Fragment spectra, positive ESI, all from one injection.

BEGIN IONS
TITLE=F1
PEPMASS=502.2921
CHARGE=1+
70.0655 12 C4H8N+
72.0812 37 C4H10N+
84.0810 11 C5H10N+
86.0966 11 C5H12N+
106.0653 18 C7H8N+
114.0374 25
137.0599 26 C8H9O2+
160.0429 100
162.0552 8 C9H8NO2+
179.0706 9 C10H11O3+
235.1443 9 C13H19N2O2+
236.1284 77 C13H18NO3+
237.1318 7
502.2913 12 C27H40N3O6+ precursor
END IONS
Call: Likely formula C27H39N3O6 ([M+H]+, ion C27H40N3O6+). Eluted at 2.6 min.
Possible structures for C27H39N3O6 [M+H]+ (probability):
  6% COc1cc(CCC(=O)NCCCCNCCCNC(=O)CCc2ccc(O)c(OC)c2)ccc1O (in silico)
  5% COc1cc(CCC(=O)NCCCN(CCCCN)C(=O)CCc2ccc(O)c(OC)c2)ccc1O (in silico)
  89% none of these

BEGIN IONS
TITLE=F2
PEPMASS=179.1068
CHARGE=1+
55.0548 29 C4H7+
57.0704 27 C4H9+
83.0857 13 C6H11+ loss of C5H4O2
89.0599 100
91.0543 4 C7H7+ loss of C4H8O2
101.0963 35
105.0336 4 C7H5O+ loss of C4H10O
107.0704 73
111.9685 20
119.0857 24 C9H11+ loss of C2H4O2
133.1013 6 C10H13+ loss of CH2O2
139.9634 5
163.1331 42
179.1070 4 C11H15O2+ precursor
END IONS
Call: Likely formula C11H14O2 ([M+H]+, ion C11H15O2+). Eluted at 2.5 min.

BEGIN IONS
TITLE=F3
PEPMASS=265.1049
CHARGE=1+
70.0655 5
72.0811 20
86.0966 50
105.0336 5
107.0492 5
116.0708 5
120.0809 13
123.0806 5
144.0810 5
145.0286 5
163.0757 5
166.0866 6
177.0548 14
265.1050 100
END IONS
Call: Low-mass fragments fit 144.0810 C10H10N+, 123.0806 C8H11O+, 120.0809 C8H10N+, 116.0708 C5H10NO2+, 107.0492 C7H7O+, 86.0966 C5H12N+, 72.0811 C4H10N+, 70.0655 C4H8N+. Possible markers: 120.0809 (phenylalanine immonium), 86.0966 (leucine or isoleucine immonium). Eluted at 2.5 min.

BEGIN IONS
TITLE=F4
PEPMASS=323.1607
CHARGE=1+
124.0759 21 C7H10NO+
136.0759 8 C8H10NO+
164.0708 100 C9H10NO2+
165.0741 9
182.0814 83 C9H12NO3+
183.0848 8
END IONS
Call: Tentative composition C16H23N2O5+. Eluted at 2.6 min.

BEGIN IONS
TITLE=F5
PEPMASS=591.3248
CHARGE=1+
70.0655 27 C4H8N+
86.0966 100 C5H12N+
116.0708 84 C5H10NO2+
173.1286 26 C8H17N2O2+
204.0869 27 C8H14NO5+
229.1550 54 C11H21N2O3+
251.1393 73 C13H19N2O3+
279.1342 49 C14H19N2O4+
281.1499 87 C14H21N2O4+
299.1605 66 C14H23N2O5+
309.1449 53 C15H21N2O5+
317.1710 34 C14H25N2O6+
327.1554 38 C15H23N2O6+
345.1662 24 C15H25N2O7+
END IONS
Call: Likely formula C26H46N4O11 ([M+H]+, ion C26H47N4O11+). Eluted at 2.6 min.

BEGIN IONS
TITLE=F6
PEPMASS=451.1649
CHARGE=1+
70.0655 15 C4H8N+
74.0604 16 C3H8NO+
101.0711 24 C4H9N2O+
106.0653 68 C7H8N+
120.0810 7 C8H10N+
147.0443 14 C9H7O2+
160.0430 13 C6H10NO2S+
174.0580 8 C7H12NO2S+
190.0864 9 C11H12NO2+
204.1024 9 C12H14NO2+
207.1131 100 C11H15N2O2+
208.1166 12
235.1080 12 C12H15N2O3+
350.1175 8 C16H20N3O4S+
END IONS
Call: Tentatively CC(O)C(N)C(=O)NC(C(=O)NC1C(=O)N2C1SC(C)(C)C2C(=O)O)c1ccccc1 or a related isomer (C20H26N4O6S, [M+H]+). Likely class: Peptidomimetics. Eluted at 2.6 min.
Possible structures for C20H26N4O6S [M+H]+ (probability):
  60% CC(O)C(N)C(=O)NC(C(=O)NC1C(=O)N2C1SC(C)(C)C2C(=O)O)c1ccccc1
  40% none of these

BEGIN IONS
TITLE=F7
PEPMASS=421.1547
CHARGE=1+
86.0966 7 C5H12N+
106.0653 100 C7H8N+
107.0686 7
160.0429 9 C6H10NO2S+
174.0551 5 C10H8NO2+
177.1024 69 C10H13N2O+
178.1058 7
192.0479 4 C10H10NOS+
205.0974 12 C11H13N2O2+
350.1174 7 C16H20N3O4S+ loss of C3H5NO
END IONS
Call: Tentatively CC(N)C(=O)NC(C(=O)NC1C(=O)N2C1SC(C)(C)C2C(=O)O)c1ccccc1 or a related isomer (C19H24N4O5S, [M+H]+). Eluted at 2.6 min.
Possible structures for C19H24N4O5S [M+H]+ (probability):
  56% CC(N)C(=O)NC(C(=O)NC1C(=O)N2C1SC(C)(C)C2C(=O)O)c1ccccc1
  8% CNCC(=O)NC(C(=O)NC1C(=O)N2C1SC(C)(C)C2C(=O)O)c1ccccc1 (in silico)
  36% none of these

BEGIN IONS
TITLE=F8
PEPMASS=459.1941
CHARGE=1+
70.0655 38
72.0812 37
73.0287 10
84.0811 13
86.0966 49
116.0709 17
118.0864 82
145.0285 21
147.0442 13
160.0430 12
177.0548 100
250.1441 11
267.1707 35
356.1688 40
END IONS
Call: Low-mass fragments fit 118.0864 C5H12NO2+, 116.0709 C5H10NO2+, 86.0966 C5H12N+, 84.0811 C5H10N+, 73.0287 C3H5O2+, 72.0812 C4H10N+, 70.0655 C4H8N+. Possible markers: 86.0966 (leucine or isoleucine immonium), 70.0655 (proline immonium). Eluted at 2.6 min.

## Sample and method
Sample origin: Mus musculus
Instrument: Q Exactive
Preparation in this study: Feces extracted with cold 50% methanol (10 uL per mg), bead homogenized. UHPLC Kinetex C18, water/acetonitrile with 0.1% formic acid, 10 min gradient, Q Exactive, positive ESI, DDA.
Method: C18 positive mode DDA Q Exactive
Material: feces
Study: Maternal Infant Mouse Antibiotics
